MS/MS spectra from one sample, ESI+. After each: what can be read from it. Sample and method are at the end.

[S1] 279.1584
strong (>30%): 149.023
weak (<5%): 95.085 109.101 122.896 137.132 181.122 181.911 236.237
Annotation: [M+H]+ of C16H22O4; a weak lead is Dibutyl phthalate, CCCCOC(=O)c1ccccc1C(=O)OCCCC or something close to it. Retention time: 442 s.
Fragment ions: 149.023 C8H5O3+ loss of C8H18O
Chance of each structure for C16H22O4 [M+H]+: 0.51 Dibutyl phthalate, CCCCOC(=O)c1ccccc1C(=O)OCCCC; 0.07 Diisobutyl phthalate, CC(C)COC(=O)c1ccccc1C(=O)OCC(C)C; 0.05 MEHP, CCCCC(CC)COC(=O)c1ccccc1C(=O)O; 0.37 something else

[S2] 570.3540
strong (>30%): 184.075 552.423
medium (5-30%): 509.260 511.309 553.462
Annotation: Likely formula C30H52NO7P ([M+H]+, ion C30H53NO7P+). Some main peaks are unassigned, so the spectrum may be mixed. Retention time: 412 s.

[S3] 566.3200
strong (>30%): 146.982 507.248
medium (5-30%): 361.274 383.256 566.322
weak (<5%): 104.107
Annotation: Likely the lipid LPC 20:4 (C28H50NO7P, [M+Na]+). Retention time: 395 s.
Fragment ions: 146.982 C2H5NaO4P+; 361.274 C23H37O3+; 507.248 C25H41NaO7P+ loss of C3H9N; 566.322 C28H50NNaO7P+ precursor

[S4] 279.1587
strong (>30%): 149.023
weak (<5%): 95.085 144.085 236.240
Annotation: Likely formula C16H22O4 ([M+H]+, ion C16H23O4+). Retention time: 387 s.
Fragment ions: 149.023 C8H5O3+ loss of C8H18O
Chance of each structure for C16H22O4 [M+H]+: 0.30 Dibutyl phthalate, CCCCOC(=O)c1ccccc1C(=O)OCCCC; 0.11 Diisobutyl phthalate, CC(C)COC(=O)c1ccccc1C(=O)OCC(C)C; 0.06 Octyl hydrogen phthalate, CCCCCCCCOC(=O)c1ccccc1C(=O)O; 0.53 something else

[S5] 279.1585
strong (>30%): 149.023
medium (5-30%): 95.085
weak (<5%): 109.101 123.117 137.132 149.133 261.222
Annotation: [M+H]+ of C16H22O4; a weak lead is Dibutyl phthalate, CCCCOC(=O)c1ccccc1C(=O)OCCCC or something close to it. Retention time: 433 s.
Fragment ions: 95.085 C7H11+ loss of C9H12O4; 109.101 C8H13+ loss of C8H10O4; 123.117 C9H15+ loss of C7H8O4; 149.023 C8H5O3+ loss of C8H18O
Chance of each structure for C16H22O4 [M+H]+: 0.52 Dibutyl phthalate, CCCCOC(=O)c1ccccc1C(=O)OCCCC; 0.07 Diisobutyl phthalate, CC(C)COC(=O)c1ccccc1C(=O)OCC(C)C; 0.05 MEHP, CCCCC(CC)COC(=O)c1ccccc1C(=O)O; 0.36 something else

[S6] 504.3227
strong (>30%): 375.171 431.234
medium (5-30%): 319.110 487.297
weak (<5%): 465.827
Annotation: Best ion formula, uncertain: C29H47NO4P+. Retention time: 378 s.
Fragment ions: 319.110 C17H20O4P+ loss of C12H27N; 375.171 C21H28O4P+ loss of C8H19N; 431.234 C25H36O4P+ loss of C4H11N; 487.297 C29H44O4P+ loss of NH3
Chance of each structure for C29H43O4P [M+NH4]+: 0.47 CC(C)(C)c1cc2c(c(C(C)(C)C)c1)OP(=O)(O)Oc1c(cc(C(C)(C)C)cc1C(C)(C)C)C2; 0.53 something else

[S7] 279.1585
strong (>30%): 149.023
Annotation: [M+H]+ of C16H22O4; a weak lead is Dibutyl phthalate, CCCCOC(=O)c1ccccc1C(=O)OCCCC or something close to it. Retention time: 379 s.
Fragment ions: 149.023 C8H5O3+ loss of C8H18O
Chance of each structure for C16H22O4 [M+H]+: 0.52 Dibutyl phthalate, CCCCOC(=O)c1ccccc1C(=O)OCCCC; 0.07 Diisobutyl phthalate, CC(C)COC(=O)c1ccccc1C(=O)OCC(C)C; 0.05 MEHP, CCCCC(CC)COC(=O)c1ccccc1C(=O)O; 0.36 something else

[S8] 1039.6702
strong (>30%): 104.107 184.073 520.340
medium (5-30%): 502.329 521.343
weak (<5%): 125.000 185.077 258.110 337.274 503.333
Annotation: Best ion formula, uncertain: C52H101N2O14P2+. Retention time: 414 s.
Fragment ions: 104.107 C5H14NO+; 184.073 C5H15NO4P+

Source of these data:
Sample origin: Homo sapiens
Acquired on: LTQ Velos ETD
Material: blood plasma
Method: LC-MS/MS lipidomics positive mode
Clinical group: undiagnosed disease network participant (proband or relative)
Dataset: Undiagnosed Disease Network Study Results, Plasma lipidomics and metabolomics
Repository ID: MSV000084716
